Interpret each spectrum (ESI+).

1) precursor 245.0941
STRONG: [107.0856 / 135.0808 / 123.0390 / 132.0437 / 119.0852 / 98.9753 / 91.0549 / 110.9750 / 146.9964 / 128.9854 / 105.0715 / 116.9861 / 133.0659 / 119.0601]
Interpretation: By mass alone: 135.0808 C9H11O+, 119.0852 C9H11+, 107.0856 C8H11+, 91.0549 C7H7+. Observed at 5.7 min.

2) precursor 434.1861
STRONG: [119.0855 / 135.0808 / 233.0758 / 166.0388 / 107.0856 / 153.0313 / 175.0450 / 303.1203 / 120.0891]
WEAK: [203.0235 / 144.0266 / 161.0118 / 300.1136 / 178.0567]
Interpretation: By mass alone: 135.0808 C9H11O+, 119.0855 C9H11+, 107.0856 C8H11+. Observed at 5.7 min.

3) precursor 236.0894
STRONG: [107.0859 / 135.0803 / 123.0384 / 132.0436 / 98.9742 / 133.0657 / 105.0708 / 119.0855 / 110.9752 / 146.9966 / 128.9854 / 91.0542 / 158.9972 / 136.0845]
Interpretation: By mass alone: 135.0803 C9H11O+, 107.0859 C8H11+, 91.0542 C7H7+. Observed at 5.7 min.

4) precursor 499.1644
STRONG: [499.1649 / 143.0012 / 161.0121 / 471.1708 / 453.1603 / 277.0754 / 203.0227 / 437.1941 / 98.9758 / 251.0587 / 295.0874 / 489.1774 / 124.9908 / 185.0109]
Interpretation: Reads as metal adduct ion. Observed at 5.8 min.

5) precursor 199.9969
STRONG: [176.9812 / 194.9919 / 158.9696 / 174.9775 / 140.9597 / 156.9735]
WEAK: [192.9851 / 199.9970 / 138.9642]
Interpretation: Reads as inorganic or metal-containing ion. Observed at 5.9 min.

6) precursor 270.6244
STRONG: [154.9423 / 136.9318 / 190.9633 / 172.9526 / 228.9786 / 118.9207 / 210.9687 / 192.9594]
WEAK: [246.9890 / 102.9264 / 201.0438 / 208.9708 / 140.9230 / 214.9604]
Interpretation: Reads as inorganic or metal-containing ion. Observed at 6.2 min.

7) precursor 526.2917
STRONG: [481.2336 [C25H38O7P+ loss of C2H7N] / 385.2749 [C25H37O3+ loss of C2H8NO4P] / 482.2356 / 386.2802 / 195.0027 / 463.2223 / 361.2727 [C23H37O3+ loss of C4H8NO4P] / 401.2700 [C25H37O4+ loss of C2H8NO3P] / 354.2800 [C24H36NO+ loss of C3H9O6P] / 119.0866 [C9H11+] / 524.2723]
WEAK: [184.0751 [C12H10NO+] / 176.9944 [C5H6O5P+] / 104.1065 [C5H14NO+]]
Interpretation: Composition C27H45NO7P+; not identified further. Class: Glycerophospholipids. A better scan would help confirm this. Observed at 6.2 min.

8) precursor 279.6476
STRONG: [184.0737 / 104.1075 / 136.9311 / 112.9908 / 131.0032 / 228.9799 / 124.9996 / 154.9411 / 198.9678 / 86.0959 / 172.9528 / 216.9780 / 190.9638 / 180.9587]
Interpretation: No annotation. Observed at 6.2 min.

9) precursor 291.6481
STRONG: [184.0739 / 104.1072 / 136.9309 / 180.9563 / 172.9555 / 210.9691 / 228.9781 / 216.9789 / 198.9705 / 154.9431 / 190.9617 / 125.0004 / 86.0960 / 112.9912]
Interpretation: By mass alone: 86.0960 C5H12N+. Observed at 6.2 min.

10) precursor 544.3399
STRONG: [184.0738 [C5H15NO4P+] / 104.1069 [C5H14NO+] / 544.3392 [precursor] / 483.2490]
WEAK: [125.0002 [C2H6O4P+] / 526.3318 [C28H49NO6P+ loss of H2O] / 185.0773 / 86.0973 [C5H12N+] / 258.1111 / 542.3208 / 484.2538 / 146.9831]
Interpretation: Likely the lipid LPC 20:4 (C28H50NO7P, [M+H]+). Observed at 6.2 min.

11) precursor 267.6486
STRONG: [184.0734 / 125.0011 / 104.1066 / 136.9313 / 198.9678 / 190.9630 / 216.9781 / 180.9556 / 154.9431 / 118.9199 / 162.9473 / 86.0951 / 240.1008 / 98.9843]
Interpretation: Reads as inorganic or metal-containing ion. A better scan would help confirm this. Observed at 6.3 min.

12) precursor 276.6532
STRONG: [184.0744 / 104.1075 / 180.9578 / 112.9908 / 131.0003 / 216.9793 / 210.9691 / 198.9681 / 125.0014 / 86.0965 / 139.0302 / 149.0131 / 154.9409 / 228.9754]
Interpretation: Reads as inorganic or metal-containing ion. A better scan would help confirm this. Observed at 6.4 min.

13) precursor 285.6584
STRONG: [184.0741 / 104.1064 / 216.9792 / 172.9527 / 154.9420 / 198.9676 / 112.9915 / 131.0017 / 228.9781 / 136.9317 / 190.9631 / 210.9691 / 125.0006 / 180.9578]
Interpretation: Reads as inorganic or metal-containing ion. A better scan would help confirm this. Observed at 6.4 min.

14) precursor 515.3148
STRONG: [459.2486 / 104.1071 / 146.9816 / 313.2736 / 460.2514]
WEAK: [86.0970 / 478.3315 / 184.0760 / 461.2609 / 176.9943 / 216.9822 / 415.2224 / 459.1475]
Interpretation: By mass alone: 104.1071 C5H14NO+, 86.0970 C5H12N+. Observed at 6.4 min.

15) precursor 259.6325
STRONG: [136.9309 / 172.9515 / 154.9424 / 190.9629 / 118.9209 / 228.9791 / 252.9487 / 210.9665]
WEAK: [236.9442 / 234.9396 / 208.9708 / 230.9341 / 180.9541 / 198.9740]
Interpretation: Reads as inorganic or metal-containing ion. Observed at 6.5 min.

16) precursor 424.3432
STRONG: [424.3417 [precursor] / 85.0286 [C4H5O2+] / 144.1023 [C7H14NO2+] / 335.1897]
WEAK: [95.0877 / 179.1452 / 232.9294 / 331.2266 / 135.1176 [C10H15+]]
Interpretation: Composition C25H46NO4+; not identified further. Class: Fatty Acyls. Observed at 6.6 min.

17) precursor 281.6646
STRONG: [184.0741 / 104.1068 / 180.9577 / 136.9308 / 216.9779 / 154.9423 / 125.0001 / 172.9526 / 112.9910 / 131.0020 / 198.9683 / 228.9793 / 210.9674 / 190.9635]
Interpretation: Not annotated. Observed at 7.0 min.

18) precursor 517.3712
STRONG: [517.3724 [precursor] / 297.2803 [C19H37O2+]]
WEAK: [449.1981 / 467.2070 / 298.2806 / 394.3241 / 228.9799 / 210.9690 / 154.9435 / 450.1973]
Interpretation: Tentative composition C26H54NaO8+. Another ion of the same compound would help confirm this. Observed at 7.2 min.

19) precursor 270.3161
STRONG: [270.3156 [precursor] / 85.1008 [C6H13+ loss of C12H27N]]
WEAK: [71.0865 [C5H11+ loss of C13H29N] / 172.9538 / 154.9412]
Interpretation: Composition C18H40N+; not identified further. Class: Organonitrogen compounds. A better scan would help confirm this. Observed at 7.3 min.

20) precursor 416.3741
STRONG: [311.2942 [C20H39O2+ loss of C4H11NO2] / 132.1022 [C6H14NO2+] / 416.3752 [precursor] / 312.2990 / 150.1105]
WEAK: [329.8853 / 114.0920 [C6H12NO+] / 311.2395 / 133.1055 / 88.0752 / 238.8852 / 184.0753]
Interpretation: [M+H]+ of C24H49NO4; a weak lead is CCCCCCCCCCCCCCCCCC(=O)OCCN(CCO)CCO or something close to it. Class: Fatty Acyls. Observed at 7.4 min.
Chance of each structure for C24H49NO4 [M+H]+: CCCCCCCCCCCCCCCCCC(=O)OCCN(CCO)CCO, p=62%; something else, p=38%

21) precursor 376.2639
STRONG: [145.1014 [C11H13+] / 119.0857 [C9H11+] / 159.1168 [C12H15+] / 117.0698 [C9H9+] / 86.0603 [C4H8NO+] / 131.0848 [C10H11+] / 146.1040 / 185.1315 / 376.2628 [precursor]]
WEAK: [160.1206 / 143.0863 [C11H11+] / 308.9096 / 120.0876 / 138.0923 [C8H12NO+]]
Interpretation: Likely formula C26H33NO ([M+H]+, ion C26H34NO+). Observed at 7.5 min.

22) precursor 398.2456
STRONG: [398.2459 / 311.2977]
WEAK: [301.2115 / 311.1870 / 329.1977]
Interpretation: Composition C26H33NNaO+; not identified further. Another ion of the same compound would help confirm this. Observed at 7.5 min.

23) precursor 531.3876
STRONG: [531.3872 [precursor] / 311.2946 [C20H39O2+]]
WEAK: [312.2986 / 102.0920 / 408.3455 / 222.0392 / 331.2162]
Interpretation: Likely formula C27H56O8 ([M+Na]+, ion C27H56NaO8+). Class: Organooxygen compounds. Another ion of the same compound would help confirm this. Observed at 7.6 min.

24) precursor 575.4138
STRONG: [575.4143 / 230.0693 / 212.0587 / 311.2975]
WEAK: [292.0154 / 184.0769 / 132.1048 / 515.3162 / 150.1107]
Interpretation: Tentative composition C29H60NaO9+. Another ion of the same compound would help confirm this. Observed at 7.7 min.

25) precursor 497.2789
STRONG: [497.2789 [precursor] / 441.2172 [C20H33N4O5S+ loss of C4H8]]
WEAK: [442.2174 / 495.5664 / 402.8445 / 184.0722 [C7H10N3O3+] / 212.0613]
Interpretation: Tentatively Cc1c(C)c(S(=O)(=O)NC(N)=NCCCC(N)C(=O)OC(C)(C)C)c(C)c2c1OC(C)(C)CC2 (C24H40N4O5S, [M+H]+). A better scan would help confirm this. Observed at 7.8 min.
Chance of each structure for C24H40N4O5S [M+H]+: Cc1c(C)c(S(=O)(=O)NC(N)=NCCCC(N)C(=O)OC(C)(C)C)c(C)c2c1OC(C)(C)CC2, p=53%; something else, p=47%

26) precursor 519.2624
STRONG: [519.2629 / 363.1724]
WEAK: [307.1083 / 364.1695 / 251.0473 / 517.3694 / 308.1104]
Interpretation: Tentatively Cc1c(C)c(S(=O)(=O)NC(N)=NCCCC(N)C(=O)OC(C)(C)C)c(C)c2c1OC(C)(C)CC2 (C24H40N4O5S, [M+Na]+). Another ion of the same compound would help confirm this. Observed at 7.8 min.

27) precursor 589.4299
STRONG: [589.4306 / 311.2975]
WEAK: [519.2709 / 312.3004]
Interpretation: Tentative composition C32H61O9+. A better scan would help confirm this. Observed at 7.9 min.

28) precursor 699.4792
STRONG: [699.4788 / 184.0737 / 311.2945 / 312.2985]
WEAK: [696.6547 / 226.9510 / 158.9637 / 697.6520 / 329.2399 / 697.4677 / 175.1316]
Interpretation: Tentatively the lipid PC 30:4 (C38H68NO8P, [M+H]+). The selected precursor is its M+1 isotope peak. Observed at 8.9 min.

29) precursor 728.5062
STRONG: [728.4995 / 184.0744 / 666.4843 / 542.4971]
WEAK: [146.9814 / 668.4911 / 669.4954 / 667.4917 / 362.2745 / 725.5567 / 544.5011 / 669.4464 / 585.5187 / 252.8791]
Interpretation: No confident match or formula. Observed at 9.2 min.

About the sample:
Organism: Mus musculus
Mass spectrometer: impact
Preparation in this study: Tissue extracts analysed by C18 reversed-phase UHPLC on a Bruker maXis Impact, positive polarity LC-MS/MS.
Run details: treatment: Candida colonization; method: C18 RP-UHPLC positive maXis Impact; material: vagina
Accession: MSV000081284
